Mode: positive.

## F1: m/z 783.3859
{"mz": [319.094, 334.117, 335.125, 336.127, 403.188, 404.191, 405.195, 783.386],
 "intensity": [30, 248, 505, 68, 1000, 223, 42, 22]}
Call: Best ion formula, uncertain: C48H56NaO8+. Likely class: Coumarins and derivatives. Estimated probability 0.86. It comes off at 9.3 min.

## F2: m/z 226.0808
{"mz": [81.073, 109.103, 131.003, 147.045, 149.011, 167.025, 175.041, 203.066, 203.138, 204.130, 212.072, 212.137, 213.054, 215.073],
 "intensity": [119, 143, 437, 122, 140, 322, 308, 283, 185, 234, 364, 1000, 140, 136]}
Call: No annotation. It comes off at 9.3 min.

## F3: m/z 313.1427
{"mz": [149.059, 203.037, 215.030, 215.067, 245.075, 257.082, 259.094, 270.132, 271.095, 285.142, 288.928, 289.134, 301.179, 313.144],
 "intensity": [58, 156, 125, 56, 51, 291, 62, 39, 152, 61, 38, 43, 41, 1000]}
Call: The ion is C19H21O4+. Possibly formed in the source. It comes off at 9.3 min.

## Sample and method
Sample origin: Citrus sinensis
Instrument: maXis 4G
Preparation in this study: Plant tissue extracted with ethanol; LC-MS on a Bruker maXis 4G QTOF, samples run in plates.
Hlb disease rating: 3.5
Material: Roots
Health: Sick
Strain: Parson Brown
Genotype: rootstock: Sour Orange
Dataset: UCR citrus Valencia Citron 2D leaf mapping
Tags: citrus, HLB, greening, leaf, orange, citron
